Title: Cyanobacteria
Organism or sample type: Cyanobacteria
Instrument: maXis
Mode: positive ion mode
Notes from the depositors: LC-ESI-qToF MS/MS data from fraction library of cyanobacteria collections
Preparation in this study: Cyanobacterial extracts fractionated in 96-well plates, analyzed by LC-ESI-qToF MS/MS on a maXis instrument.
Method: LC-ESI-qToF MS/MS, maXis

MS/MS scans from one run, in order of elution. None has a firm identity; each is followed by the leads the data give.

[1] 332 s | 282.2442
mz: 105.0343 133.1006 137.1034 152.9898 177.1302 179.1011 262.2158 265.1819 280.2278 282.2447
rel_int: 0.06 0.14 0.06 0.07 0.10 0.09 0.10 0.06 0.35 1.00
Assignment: Tentative composition C17H32NO2+.

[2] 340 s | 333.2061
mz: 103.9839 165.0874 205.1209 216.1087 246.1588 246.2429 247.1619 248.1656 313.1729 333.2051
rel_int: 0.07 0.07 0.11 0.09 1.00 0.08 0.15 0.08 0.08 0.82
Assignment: Tentative composition C18H30NaO4+. This scan alone may not settle the call. Confidence 0.66.
Peak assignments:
  165.0874 C8H14NaO2+
  333.2051 C18H30NaO4+ (precursor)

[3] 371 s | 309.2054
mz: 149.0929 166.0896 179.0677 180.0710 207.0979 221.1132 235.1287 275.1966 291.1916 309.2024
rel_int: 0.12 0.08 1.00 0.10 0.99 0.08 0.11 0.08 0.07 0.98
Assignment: Ion C16H30NaO4+, likely [M+Na]+ of C16H30O4; structure open. This scan alone may not settle the call. Confidence 0.73.
Peak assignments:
  149.0929 C8H14NaO+
  179.0677 C8H12NaO3+
  207.0979 C10H16NaO3+
  221.1132 C11H18NaO3+ (C5H12O lost)
  235.1287 C12H20NaO3+ (C4H10O lost)
  291.1916 C16H28NaO3+ (H2O lost)
  309.2024 C16H30NaO4+ (precursor)

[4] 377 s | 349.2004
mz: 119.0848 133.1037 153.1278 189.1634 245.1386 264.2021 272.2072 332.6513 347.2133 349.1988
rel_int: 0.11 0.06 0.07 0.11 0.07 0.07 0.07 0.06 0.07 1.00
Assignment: Tentative composition C20H29O5+.

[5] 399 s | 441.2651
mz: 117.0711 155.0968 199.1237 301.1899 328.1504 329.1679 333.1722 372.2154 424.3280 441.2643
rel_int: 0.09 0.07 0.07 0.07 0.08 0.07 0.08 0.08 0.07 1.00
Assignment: Tentative composition C21H43Cl2N2O3+. This ion alone may not settle the call.

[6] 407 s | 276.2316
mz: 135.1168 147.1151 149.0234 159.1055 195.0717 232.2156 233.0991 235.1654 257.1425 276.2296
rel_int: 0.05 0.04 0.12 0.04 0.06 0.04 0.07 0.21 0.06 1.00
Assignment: Tentative composition C18H30NO+. This scan alone may not settle the call.

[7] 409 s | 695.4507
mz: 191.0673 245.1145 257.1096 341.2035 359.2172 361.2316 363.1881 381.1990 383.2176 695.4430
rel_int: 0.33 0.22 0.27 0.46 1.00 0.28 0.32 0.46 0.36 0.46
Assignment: Tentative composition C40H64NaO8+. This scan alone may not settle the call. Confidence 0.79.
Peak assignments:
  191.0673 C9H12NaO3+
  361.2316 C20H34NaO4+
  381.1990 C22H30NaO4+
  695.4430 C40H64NaO8+ (precursor)

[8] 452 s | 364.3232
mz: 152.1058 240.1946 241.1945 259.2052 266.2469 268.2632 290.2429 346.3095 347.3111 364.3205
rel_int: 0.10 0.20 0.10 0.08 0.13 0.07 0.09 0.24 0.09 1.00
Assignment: Tentative composition C23H42NO2+. Confidence 0.60.
Peak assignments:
  152.1058 C9H14NO+
  240.1946 C14H26NO2+
  266.2469 C17H32NO+ (C6H10O lost)
  268.2632 C17H34NO+ (C6H8O lost)
  346.3095 C23H40NO+ (H2O lost)
  364.3205 C23H42NO2+ (precursor)
